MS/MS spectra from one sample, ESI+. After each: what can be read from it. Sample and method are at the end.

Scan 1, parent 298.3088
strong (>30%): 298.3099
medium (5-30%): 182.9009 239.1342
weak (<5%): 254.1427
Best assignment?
Best ion formula, uncertain: C19H40NO+. Observed at 8.3 min.

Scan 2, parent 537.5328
strong (>30%): 282.2791 [C18H36NO+] 537.5315 [C34H69N2O2+ (precursor)]
medium (5-30%): 84.0971 95.0570 206.8785 239.2310 254.2424 281.2988 283.2776 284.2814 299.3004 300.2785 495.2904
weak (<5%): 237.1184 282.7064 295.3185 298.9812 310.2914 311.2967 312.9597 327.3198 355.1579 370.7893 385.3654 393.3115 493.8994 507.6921
What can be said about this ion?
[M+H]+ of C34H68N2O2; a weak lead is N-[2-(hexadecanoylamino)ethyl]hexadecanamide, CCCCCCCCCCCCCCCC(=O)NCCNC(=O)CCCCCCCCCCCCCCC or something close to it. Class: Fatty Acyls. Confidence 0.68. Observed at 8.5 min.
Candidates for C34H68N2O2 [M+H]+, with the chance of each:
  N-[2-(hexadecanoylamino)ethyl]hexadecanamide, CCCCCCCCCCCCCCCC(=O)NCCNC(=O)CCCCCCCCCCCCCCC 68%
  other 32%

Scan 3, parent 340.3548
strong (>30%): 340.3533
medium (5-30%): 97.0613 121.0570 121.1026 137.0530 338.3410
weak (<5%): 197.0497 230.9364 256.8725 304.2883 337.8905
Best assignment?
Ion formula C22H46NO+; adduct and structure open. A better scan would help confirm this. Observed at 8.7 min.

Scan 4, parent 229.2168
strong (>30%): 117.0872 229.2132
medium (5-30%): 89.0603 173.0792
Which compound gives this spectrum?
Best ion formula, uncertain: C14H29O2+. Observed at 7.0 min.

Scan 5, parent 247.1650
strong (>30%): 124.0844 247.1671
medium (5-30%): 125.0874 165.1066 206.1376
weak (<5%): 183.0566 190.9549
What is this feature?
Best ion formula, uncertain: C12H19N6+. A better scan would help confirm this. Some main peaks are unassigned, so the spectrum may be mixed. Observed at 7.5 min.

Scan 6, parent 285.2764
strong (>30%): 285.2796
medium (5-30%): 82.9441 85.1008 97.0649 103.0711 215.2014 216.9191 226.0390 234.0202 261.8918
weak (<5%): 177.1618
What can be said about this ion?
Ion formula C18H37O2+; adduct and structure open. A better scan would help confirm this. Observed at 8.2 min.

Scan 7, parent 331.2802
strong (>30%): 239.2365 [C16H31O+ loss of C3H8O3] 313.2712 [C19H37O3+ loss of H2O]
medium (5-30%): 75.0436 [C3H7O2+] 160.9594 221.2191 237.2133 240.2182 314.2807 315.2816
Which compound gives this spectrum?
Likely the lipid MG 16:0 (C19H38O4, [M+H]+). Confidence 0.74. Observed at 7.2 min.

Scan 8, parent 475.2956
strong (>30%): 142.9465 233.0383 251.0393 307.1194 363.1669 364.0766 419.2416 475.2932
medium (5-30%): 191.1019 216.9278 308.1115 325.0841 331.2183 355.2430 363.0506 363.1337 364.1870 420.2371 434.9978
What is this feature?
Ion formula C28H44O4P+; adduct and structure open. A better scan would help confirm this. Some main peaks are unassigned, so the spectrum may be mixed. Observed at 7.2 min.

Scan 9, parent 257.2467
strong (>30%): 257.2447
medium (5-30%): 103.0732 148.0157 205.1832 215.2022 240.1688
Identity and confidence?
Ion formula C16H33O2+; adduct and structure open. A better scan would help confirm this. Observed at 7.6 min.

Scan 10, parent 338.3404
strong (>30%): 338.3405 [C22H44NO+ (precursor)]
medium (5-30%): 321.3152 [C22H41O+ loss of NH3]
weak (<5%): 81.0705 [C6H9+] 83.0847 [C6H11+] 95.0815 97.0999 [C7H13+] 99.1152 [C7H15+] 114.0949 121.1021 [C9H13+] 125.1350 128.1144 135.1134 138.1235 151.1214 153.1592 156.1447 170.1558 181.1590 [C12H21O+] 184.1674 [C11H22NO+] 192.1750 195.1526 195.1788 198.1846 [C12H24NO+] 226.2184 238.2387 240.1565 240.2280 247.2399 251.2340 [C17H31O+ loss of C5H13N] 254.2470 [C16H32NO+ loss of C6H12] 268.2641 [C17H34NO+ loss of C5H10] 296.3260 303.3007 [C22H39+ loss of H2O + NH3] 304.3029 321.1563 322.3100 [C21H40NO+ loss of CH4]
Best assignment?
Tentatively the lipid FA 22:1 amide (C22H43NO, [M+H]+). Confidence 0.56. Observed at 8.4 min.

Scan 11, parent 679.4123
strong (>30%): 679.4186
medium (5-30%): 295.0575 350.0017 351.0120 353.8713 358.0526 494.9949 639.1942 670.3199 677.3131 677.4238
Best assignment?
Best ion formula, uncertain: C39H60NaO8+. This ion alone may not settle the call. Observed at 7.4 min.

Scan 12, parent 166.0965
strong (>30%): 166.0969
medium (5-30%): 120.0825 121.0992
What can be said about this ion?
Best ion formula, uncertain: C8H12N3O+. A better scan would help confirm this. Observed at 8.9 min.

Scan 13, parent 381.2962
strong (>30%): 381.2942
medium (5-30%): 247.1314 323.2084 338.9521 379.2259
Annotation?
Best ion formula, uncertain: C21H42NaO4+. This ion alone may not settle the call. Observed at 7.8 min.

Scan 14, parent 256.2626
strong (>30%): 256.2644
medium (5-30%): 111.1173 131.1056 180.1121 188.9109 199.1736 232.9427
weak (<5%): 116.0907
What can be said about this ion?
Best ion formula, uncertain: C16H34NO+. A better scan would help confirm this. Observed at 7.1 min.

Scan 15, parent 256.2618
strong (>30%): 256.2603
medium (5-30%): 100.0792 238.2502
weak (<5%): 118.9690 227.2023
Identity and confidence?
Best ion formula, uncertain: C16H34NO+. A better scan would help confirm this. Observed at 7.9 min.

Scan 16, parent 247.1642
strong (>30%): 124.0855 [C6H10N3+] 247.1673 [C12H19N6+ (precursor)]
medium (5-30%): 107.9647 148.0850 [C8H10N3+ loss of C4H9N3] 181.9714 206.1374 [C10H16N5+ loss of C2H3N] 231.1408
weak (<5%): 125.0836
Identity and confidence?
Best ion formula, uncertain: C12H19N6+. A better scan would help confirm this. Confidence 0.86. Observed at 7.9 min.

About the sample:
Source: Staphylococcus aureus
Acquired on: maXis
Study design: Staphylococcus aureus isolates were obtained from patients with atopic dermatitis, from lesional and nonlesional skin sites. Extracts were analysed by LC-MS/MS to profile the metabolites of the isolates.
Material: bacterial isolate extract
Extract: ethyl acetate/methanol 50/50, SPE Oasis HLB
Clinical group: atopic dermatitis
Dataset: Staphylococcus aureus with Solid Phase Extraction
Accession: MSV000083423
